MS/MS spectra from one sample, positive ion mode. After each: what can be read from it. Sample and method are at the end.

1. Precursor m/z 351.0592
263.0795 = 100 C14H12N2NaO2+ loss of C2O4
307.0692 = 27 C15H12N2NaO4+ loss of CO2
264.0828 = 16
120.0810 = 8
351.0596 = 7 C16H12N2NaO6+ (precursor)
333.0483 = 6 C16H10N2NaO5+ loss of H2O
308.0728 = 5
136.0763 = 5
86.0965 = 3
Assignment: Likely formula C16H12N2O6 ([M+Na]+, ion C16H12N2NaO6+). This ion alone may not settle the call. Eluted at 1.3 min.

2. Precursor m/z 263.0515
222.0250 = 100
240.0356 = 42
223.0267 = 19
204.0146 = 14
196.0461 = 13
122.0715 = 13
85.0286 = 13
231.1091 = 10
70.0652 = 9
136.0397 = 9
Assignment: By mass alone: 85.0286 C4H5O2+. Eluted at 0.3 min.

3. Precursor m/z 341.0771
323.0665 = 100 C17H11N2O5+ loss of H2O
324.0699 = 19
305.0558 = 17 C17H9N2O4+ loss of 2 H2O
341.0771 = 7 C17H13N2O6+ (precursor)
306.0595 = 4
277.0603 = 3
Assignment: Best ion formula, uncertain: C17H13N2O6+. Eluted at 0.9 min.
Structure candidates for C17H12N2O6 [M+H]+, most likely first: 0.06 Nc1[nH]c(=O)c(C(=O)O)c(-c2c(O)ccc3ccccc23)c1C(=O)O; 0.05 O=C(O)c1cccc(Nc2c(Nc3ccccc3O)c(=O)c2=O)c1O; 0.89 something else

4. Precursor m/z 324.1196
84.0446 = 100 C4H6NO+
171.0767 = 32 C7H11N2O3+
143.0818 = 24 C6H11N2O2+
166.0865 = 19 C9H12NO2+
120.0811 = 19 C8H10N+
131.0819 = 13 C5H11N2O2+
60.0449 = 9 C2H6NO+
159.0765 = 9 C6H11N2O3+
86.0602 = 8 C4H8NO+
113.0711 = 8 C5H9N2O+
Assignment: Likely formula C14H17N3O6 ([M+H]+, ion C14H18N3O6+). Class: Carboxylic acids and derivatives. Eluted at 1.4 min.
Structure candidates for C14H17N3O6 [M+H]+, most likely first: 0.17 COc1ccc([N+](=O)[O-])c2c1CCN2C(=O)CCC(N)C(=O)O; 0.83 something else

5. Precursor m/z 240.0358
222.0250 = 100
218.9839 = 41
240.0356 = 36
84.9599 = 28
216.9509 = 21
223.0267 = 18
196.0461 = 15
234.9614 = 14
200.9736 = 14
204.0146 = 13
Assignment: Mass differences fit H2O to 222.0250, 2 H2O to 204.0146, CO2 to 196.0461. Eluted at 0.3 min.

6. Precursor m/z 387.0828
369.0721 = 100 C18H13N2O7+ loss of H2O
387.0826 = 37 C18H15N2O8+ (precursor)
351.0615 = 37 C18H11N2O6+ loss of 2 H2O
370.0754 = 22
333.0508 = 9
352.0648 = 7
Assignment: Likely formula C18H14N2O8 ([M+H]+, ion C18H15N2O8+). Eluted at 1.3 min.

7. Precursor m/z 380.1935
380.1933 = 100 C17H26N5O5+ (precursor)
136.0396 = 28 C7H6NO2+
293.1137 = 25 C14H17N2O5+ loss of C3H9N3
237.1241 = 24 C12H17N2O3+
70.0656 = 22 C4H8N+
166.0867 = 21 C9H12NO2+
309.0397 = 19
227.1510 = 18 C10H19N4O2+
362.1821 = 17 C17H24N5O4+ loss of H2O
115.0871 = 16 C5H11N2O+
Assignment: Best ion formula, uncertain: C17H26N5O5+. Eluted at 1.7 min.

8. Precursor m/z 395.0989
377.0884 = 100 C19H13N4O5+ loss of H2O
395.0990 = 36 C19H15N4O6+ (precursor)
359.0779 = 31 C19H11N4O4+ loss of 2 H2O
378.0919 = 25
279.0402 = 9
360.0812 = 6
81.0449 = 4
120.0812 = 4
284.0856 = 3
Assignment: Best ion formula, uncertain: C19H15N4O6+. Eluted at 0.8 min.

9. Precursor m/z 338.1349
193.0978 = 100 C10H13N2O2+
120.0810 = 97 C8H10N+
136.0761 = 89 C8H10NO+
166.0865 = 70 C9H12NO2+
127.0506 = 25 C5H7N2O2+
223.1076 = 19 C11H15N2O3+
145.0610 = 18 C5H9N2O3+
274.1191 = 18 C14H16N3O3+ loss of CH2O2 + H2O
127.0755 = 17 C7H11O2+
72.0811 = 17 C4H10N+
Assignment: Tentatively Asp-Gly-Phe, NC(CC(=O)O)C(=O)NCC(=O)NC(Cc1ccccc1)C(=O)O or a related isomer (C15H19N3O6, [M+H]+). Eluted at 1.6 min.
Structure candidates for C15H19N3O6 [M+H]+, most likely first: 0.69 Asp-Gly-Phe, NC(CC(=O)O)C(=O)NCC(=O)NC(Cc1ccccc1)C(=O)O; 0.31 something else

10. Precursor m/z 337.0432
249.0637 = 100 C13H10N2NaO2+ loss of C2O4
293.0536 = 40 C14H10N2NaO4+ loss of CO2
250.0670 = 14
337.0436 = 10 C15H10N2NaO6+ (precursor)
319.0326 = 7 C15H8N2NaO5+ loss of H2O
294.0567 = 6
Assignment: Likely formula C15H10N2O6 ([M+Na]+, ion C15H10N2NaO6+). This ion alone may not settle the call. Eluted at 1.7 min.

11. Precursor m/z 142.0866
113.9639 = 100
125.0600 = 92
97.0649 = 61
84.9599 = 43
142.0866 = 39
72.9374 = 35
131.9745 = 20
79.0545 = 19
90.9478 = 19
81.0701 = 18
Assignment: Best ion formula, uncertain: C7H12NO2+. Much of the strong signal is not assigned to this ion. Eluted at 1.5 min.

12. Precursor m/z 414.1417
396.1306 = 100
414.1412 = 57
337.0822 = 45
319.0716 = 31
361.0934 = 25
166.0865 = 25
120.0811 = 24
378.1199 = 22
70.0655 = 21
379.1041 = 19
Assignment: Mass differences fit H2O to 396.1306, H2O + NH3 to 379.1041, 2 H2O to 378.1199. By mass alone: 120.0811 C8H10N+, 70.0655 C4H8N+. Eluted at 0.5 min.

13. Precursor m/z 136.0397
108.0445 = 100 C6H6NO+ loss of CO
80.0497 = 69 C5H6N+ loss of C2O2
136.0397 = 58 C7H6NO2+ (precursor)
121.0888 = 15
91.0543 = 11
126.0552 = 9
59.0496 = 9
95.0366 = 8
109.0479 = 6
119.0494 = 5
Assignment: [M+H-H2O]+ of C7H7NO3; best candidate, uncertain: 5-Aminosalicylic acid, Nc1ccc(O)c(C(=O)O)c1. Class: Benzene and substituted derivatives. Eluted at 0.5 min.
Structure candidates for C7H7NO3 [M+H-H2O]+, most likely first: 0.62 5-Aminosalicylic acid, Nc1ccc(O)c(C(=O)O)c1; 0.06 3-Hydroxyanthranilic acid, Nc1c(O)cccc1C(=O)O; 0.04 3-aminosalicylic acid, Nc1cccc(C(=O)O)c1O; 0.28 something else

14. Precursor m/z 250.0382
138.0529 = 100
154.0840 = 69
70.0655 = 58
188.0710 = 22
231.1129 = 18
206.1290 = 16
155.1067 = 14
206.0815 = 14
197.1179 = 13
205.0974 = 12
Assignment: By mass alone: 70.0655 C4H8N+. Eluted at 1.1 min.

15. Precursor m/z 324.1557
166.0866 = 100 C9H12NO2+
120.0810 = 97 C8H10N+
74.0604 = 88 C3H8NO+
159.0766 = 65 C6H11N2O3+
223.1081 = 57 C11H15N2O3+
131.0820 = 56 C5H11N2O2+
177.1028 = 21 C10H13N2O+
70.0656 = 20 C4H8N+
144.1022 = 17 C7H14NO2+
84.0446 = 14 C4H6NO+
Assignment: [M+H]+ of C15H21N3O5; probably Thr-Gly-Phe, CC(O)C(N)C(=O)NCC(=O)NC(Cc1ccccc1)C(=O)O or a near isomer. Class: Polypeptides. Eluted at 1.7 min.
Structure candidates for C15H21N3O5 [M+H]+, most likely first: 0.73 Thr-Gly-Phe, CC(O)C(N)C(=O)NCC(=O)NC(Cc1ccccc1)C(=O)O; 0.27 something else

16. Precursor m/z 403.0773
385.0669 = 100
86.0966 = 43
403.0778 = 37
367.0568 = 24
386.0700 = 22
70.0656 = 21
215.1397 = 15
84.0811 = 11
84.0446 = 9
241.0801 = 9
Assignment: Mass differences fit H2O to 385.0669, 2 H2O to 367.0568. By mass alone: 86.0966 C5H12N+, 84.0811 C5H10N+, 84.0446 C4H6NO+, 70.0656 C4H8N+. Eluted at 0.7 min.

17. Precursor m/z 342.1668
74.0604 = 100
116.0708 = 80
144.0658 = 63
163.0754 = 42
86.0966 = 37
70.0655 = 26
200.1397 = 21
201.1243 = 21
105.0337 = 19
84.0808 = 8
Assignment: By mass alone: 144.0658 C6H10NO3+, 116.0708 C5H10NO2+, 86.0966 C5H12N+, 84.0808 C5H10N+, 74.0604 C3H8NO+, 70.0655 C4H8N+. Ranked ion formulas (unconfirmed): C15H24N3O6+, score 0.08. Eluted at 1.7 min.

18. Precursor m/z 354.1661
116.0709 = 100 C5H10NO2+
143.0819 = 72 C6H11N2O2+
161.0922 = 72 C6H13N2O3+
189.0874 = 68 C7H13N2O4+
120.0811 = 53 C8H10N+
166.0866 = 53 C9H12NO2+
98.0602 = 30 C5H8NO+
74.0604 = 13 C3H8NO+
60.0450 = 12 C2H6NO+
267.1342 = 8 C13H19N2O4+ loss of C3H5NO2
Assignment: [M+H]+ of C16H23N3O6; probably Ser-Thr-Phe, CC(O)C(NC(=O)C(N)CO)C(=O)NC(Cc1ccccc1)C(=O)O or a near isomer. Class: Polypeptides. Eluted at 1.4 min.
Structure candidates for C16H23N3O6 [M+H]+, most likely first: 0.72 Ser-Thr-Phe, CC(O)C(NC(=O)C(N)CO)C(=O)NC(Cc1ccccc1)C(=O)O; 0.28 something else

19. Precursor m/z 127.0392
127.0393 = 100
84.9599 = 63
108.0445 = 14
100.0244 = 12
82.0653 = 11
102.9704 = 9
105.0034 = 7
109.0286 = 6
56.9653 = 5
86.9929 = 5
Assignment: Best ion formula, uncertain: C6H7O3+. May be an in-source fragment. Eluted at 0.9 min.

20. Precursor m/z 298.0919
137.0462 = 100
298.0925 = 97 C13H16NO7+ (precursor)
166.0501 = 50 C8H8NO3+
136.0622 = 47
280.0816 = 39 C13H14NO6+ loss of H2O
208.0609 = 32 C10H10NO4+ loss of C3H6O3
178.0502 = 30 C9H8NO3+
190.0503 = 20 C10H8NO3+
262.0714 = 20 C13H12NO5+ loss of 2 H2O
160.0395 = 20 C9H6NO2+
Assignment: Best ion formula, uncertain: C13H16NO7+. This scan alone may not settle the call. Eluted at 0.4 min.

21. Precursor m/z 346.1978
72.0811 = 100 C4H10N+
229.1185 = 68 C10H17N2O4+
201.1239 = 57 C9H17N2O3+
183.1133 = 20 C9H15N2O2+
102.0551 = 17 C4H8NO2+
118.0865 = 8 C5H12NO2+
230.1223 = 8
84.0445 = 5 C4H6NO+
202.1277 = 5
247.1285 = 5 C10H19N2O5+ loss of C5H9NO
Assignment: Likely formula C15H27N3O6 ([M+H]+, ion C15H28N3O6+). Eluted at 1.5 min.
Structure candidates for C15H27N3O6 [M+H]+, most likely first: 0.28 Val-Glu-Val, CC(C)C(N)C(=O)NC(CCC(=O)O)C(=O)NC(C(=O)O)C(C)C; 0.10 Glu-Val-Val, CC(C)C(NC(=O)C(NC(=O)C(N)CCC(=O)O)C(C)C)C(=O)O; 0.62 something else

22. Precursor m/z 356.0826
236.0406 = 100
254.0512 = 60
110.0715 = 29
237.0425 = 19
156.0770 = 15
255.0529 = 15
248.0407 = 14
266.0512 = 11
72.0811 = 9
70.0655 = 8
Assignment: By mass alone: 156.0770 C6H10N3O2+, 110.0715 C5H8N3+, 72.0811 C4H10N+, 70.0655 C4H8N+. Eluted at 0.3 min.

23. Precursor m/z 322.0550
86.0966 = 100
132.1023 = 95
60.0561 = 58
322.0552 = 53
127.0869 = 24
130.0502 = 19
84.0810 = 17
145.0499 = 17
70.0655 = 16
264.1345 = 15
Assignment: By mass alone: 145.0499 C6H9O4+, 130.0502 C5H8NO3+, 86.0966 C5H12N+, 84.0810 C5H10N+, 70.0655 C4H8N+. Eluted at 0.4 min.

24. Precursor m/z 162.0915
162.0914 = 100 C10H12NO+ (precursor)
105.0337 = 48 C7H5O+ loss of C3H7N
120.0810 = 36 C8H10N+ loss of C2H2O
84.9598 = 32
134.0602 = 22 C8H8NO+ loss of C2H4
134.0814 = 17
144.0660 = 14
85.0286 = 14
144.0812 = 13 C10H10N+ loss of H2O
147.0681 = 7 C9H9NO+•
Assignment: Likely formula C10H11NO ([M+H]+, ion C10H12NO+). Eluted at 1.9 min.

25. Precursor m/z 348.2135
316.1869 = 100 C14H26N3O5+ loss of CH4O
84.0810 = 83 C5H10N+
129.1025 = 39 C6H13N2O+
130.0865 = 34 C6H12NO2+
280.1658 = 20 C14H22N3O3+ loss of CH8O3
298.1761 = 19 C14H24N3O4+ loss of CH6O2
317.1906 = 16
82.0654 = 16 C5H8N+
252.1710 = 15 C13H22N3O2+ loss of C2H8O4
147.1130 = 15 C6H15N2O2+
Assignment: Likely formula C15H29N3O6 ([M+H]+, ion C15H30N3O6+). Class: Carboxylic acids and derivatives. Eluted at 1.3 min.

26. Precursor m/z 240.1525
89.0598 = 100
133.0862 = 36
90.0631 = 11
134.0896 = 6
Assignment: [M+H]+ of C10H22O6, probably pentaethylene glycol, OCCOCCOCCOCCOCCO. Class: Organooxygen compounds. What was isolated is the M+1 isotope of that ion. Eluted at 1.0 min.

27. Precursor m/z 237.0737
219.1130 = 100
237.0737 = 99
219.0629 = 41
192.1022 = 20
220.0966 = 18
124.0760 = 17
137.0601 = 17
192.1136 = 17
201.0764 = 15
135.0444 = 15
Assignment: Mass differences fit H2O to 219.0629. By mass alone: 137.0601 C8H9O2+. Eluted at 1.5 min.

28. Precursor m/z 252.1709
95.0605 = 100 C5H7N2+
252.1711 = 92 C13H22N3O2+ (precursor)
112.0872 = 77 C5H10N3+
154.0612 = 15 C6H8N3O2+ loss of C7H14
234.1605 = 15 C13H20N3O+ loss of H2O
70.0655 = 14 C4H8N+
206.1542 = 14
95.0856 = 12 C7H11+
138.0528 = 9
236.0380 = 7
Assignment: Likely formula C13H21N3O2 ([M+H]+, ion C13H22N3O2+). Eluted at 1.1 min.

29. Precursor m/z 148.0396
148.0396 = 100 C8H6NO2+ (precursor)
120.0447 = 40 C7H6NO+ loss of CO
105.0336 = 14 C7H5O+ loss of HNCO
59.0496 = 13
73.0651 = 10
84.0809 = 9
84.0446 = 8
87.0443 = 6
130.0867 = 5
88.9526 = 4
Assignment: Likely formula C8H5NO2 ([M+H]+, ion C8H6NO2+). Eluted at 1.8 min.
Structure candidates for C8H5NO2 [M+H]+, most likely first: 0.14 Isatin, O=C1C(O)=Nc2ccccc21; 0.09 Indole-5,6-quinone, O=C1C=c2cc[nH]c2=CC1=O; 0.05 5-methylidene-1H-cyclopenta[b]pyrrole-2,3-dione, C=C1C=C2NC(=O)C(=O)C2=C1; 0.72 something else

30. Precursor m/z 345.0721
327.0614 = 100 C16H11N2O6+ loss of H2O
309.0507 = 41 C16H9N2O5+ loss of 2 H2O
345.0720 = 39 C16H13N2O7+ (precursor)
116.0708 = 28
328.0649 = 17
86.0966 = 13
291.0403 = 9
310.0544 = 8
70.0655 = 7
118.0865 = 6
Assignment: Best ion formula, uncertain: C16H13N2O7+. Eluted at 0.9 min.

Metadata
Species: Homo sapiens
Instrument: Q Exactive
Study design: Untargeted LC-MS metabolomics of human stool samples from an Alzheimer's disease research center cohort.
Sample metadata: material: stool
Dataset: U19 Stanford ADRC Samples
Keywords: metabolomics, stool samples
